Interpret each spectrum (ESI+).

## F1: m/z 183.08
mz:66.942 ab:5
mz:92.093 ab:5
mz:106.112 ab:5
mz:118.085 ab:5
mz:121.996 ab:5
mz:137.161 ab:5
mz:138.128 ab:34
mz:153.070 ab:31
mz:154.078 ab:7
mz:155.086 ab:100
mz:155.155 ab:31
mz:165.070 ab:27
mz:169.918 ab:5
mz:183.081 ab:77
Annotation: By mass alone: 165.070 C13H9+, 155.086 C12H11+, 153.070 C12H9+. Retention time: 767 s.

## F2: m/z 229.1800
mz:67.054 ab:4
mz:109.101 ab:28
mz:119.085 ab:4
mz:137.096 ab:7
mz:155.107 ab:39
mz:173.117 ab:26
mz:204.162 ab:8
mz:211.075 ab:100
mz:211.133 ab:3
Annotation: By mass alone: 173.117 C9H17O3+, 155.107 C9H15O2+, 109.101 C8H13+. Retention time: 768 s.

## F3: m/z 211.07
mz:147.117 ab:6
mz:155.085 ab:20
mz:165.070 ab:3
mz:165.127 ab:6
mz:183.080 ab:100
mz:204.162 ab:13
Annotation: No annotation. Retention time: 770 s.

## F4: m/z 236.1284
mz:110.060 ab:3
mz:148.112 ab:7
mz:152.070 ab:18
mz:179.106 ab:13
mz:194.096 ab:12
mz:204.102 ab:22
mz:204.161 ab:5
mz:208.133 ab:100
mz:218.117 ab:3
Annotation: By mass alone: 152.070 C8H10NO2+, 148.112 C10H14N+. Retention time: 784 s.

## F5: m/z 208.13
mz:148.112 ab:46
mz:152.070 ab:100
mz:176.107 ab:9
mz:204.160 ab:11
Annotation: No annotation. Retention time: 785 s.

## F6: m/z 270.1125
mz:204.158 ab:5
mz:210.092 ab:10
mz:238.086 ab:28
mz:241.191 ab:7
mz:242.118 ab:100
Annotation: Unassigned. Retention time: 817 s.

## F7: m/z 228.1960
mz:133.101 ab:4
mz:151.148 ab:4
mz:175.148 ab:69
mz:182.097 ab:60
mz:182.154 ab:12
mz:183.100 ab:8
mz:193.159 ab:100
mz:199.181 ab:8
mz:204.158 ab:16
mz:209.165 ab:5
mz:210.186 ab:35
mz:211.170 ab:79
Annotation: Unknown. Retention time: 939 s.

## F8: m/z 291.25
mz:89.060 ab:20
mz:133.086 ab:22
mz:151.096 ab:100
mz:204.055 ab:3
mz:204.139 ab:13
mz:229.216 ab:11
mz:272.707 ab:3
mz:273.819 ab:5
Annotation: By mass alone: 89.060 C4H9O2+. Retention time: 1412 s.

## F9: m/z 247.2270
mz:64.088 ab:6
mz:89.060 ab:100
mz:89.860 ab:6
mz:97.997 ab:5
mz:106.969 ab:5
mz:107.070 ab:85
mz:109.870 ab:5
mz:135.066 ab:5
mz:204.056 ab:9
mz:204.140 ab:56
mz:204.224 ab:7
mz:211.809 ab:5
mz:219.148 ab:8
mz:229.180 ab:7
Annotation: By mass alone: 107.070 C4H11O3+, 89.060 C4H9O2+. Retention time: 1413 s.

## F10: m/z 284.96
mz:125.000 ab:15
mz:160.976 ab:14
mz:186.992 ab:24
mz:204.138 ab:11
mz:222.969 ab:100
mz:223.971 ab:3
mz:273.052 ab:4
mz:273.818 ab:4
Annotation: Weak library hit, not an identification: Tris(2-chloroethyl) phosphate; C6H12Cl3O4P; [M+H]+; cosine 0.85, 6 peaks. Retention time: 1563 s.

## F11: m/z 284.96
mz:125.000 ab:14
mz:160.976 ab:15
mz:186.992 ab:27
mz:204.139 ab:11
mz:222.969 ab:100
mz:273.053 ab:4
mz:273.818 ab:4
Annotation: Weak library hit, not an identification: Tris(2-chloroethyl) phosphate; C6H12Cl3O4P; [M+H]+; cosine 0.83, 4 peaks. Retention time: 1616 s.

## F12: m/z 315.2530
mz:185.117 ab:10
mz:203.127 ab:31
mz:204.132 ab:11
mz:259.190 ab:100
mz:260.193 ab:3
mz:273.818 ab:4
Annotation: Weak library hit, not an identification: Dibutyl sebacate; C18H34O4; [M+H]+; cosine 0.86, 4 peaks. Retention time: 1857 s.

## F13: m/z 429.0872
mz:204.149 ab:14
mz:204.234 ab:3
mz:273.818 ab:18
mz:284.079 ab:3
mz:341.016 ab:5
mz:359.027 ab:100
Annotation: Reads as siloxane background ion. Retention time: 2134 s.

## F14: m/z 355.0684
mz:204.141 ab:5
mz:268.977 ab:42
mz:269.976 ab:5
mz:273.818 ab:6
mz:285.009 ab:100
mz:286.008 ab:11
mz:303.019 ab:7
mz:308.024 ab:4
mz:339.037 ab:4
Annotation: Reads as siloxane background ion. Retention time: 2211 s.

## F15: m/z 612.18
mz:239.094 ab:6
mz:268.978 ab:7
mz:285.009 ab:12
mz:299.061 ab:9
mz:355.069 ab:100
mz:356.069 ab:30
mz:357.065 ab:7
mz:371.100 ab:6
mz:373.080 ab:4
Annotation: Reads as siloxane background ion. Retention time: 2237 s.

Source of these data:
Organism listed for the study: Bacteria
Acquired on: LTQ Orbitrap
Study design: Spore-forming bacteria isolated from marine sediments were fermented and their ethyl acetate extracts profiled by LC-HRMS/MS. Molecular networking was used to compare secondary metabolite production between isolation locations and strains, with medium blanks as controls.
Medium: ISP-2 broth with sea salt
Strain: isolate KP011
Method: LTQ Orbitrap positive mode
Material: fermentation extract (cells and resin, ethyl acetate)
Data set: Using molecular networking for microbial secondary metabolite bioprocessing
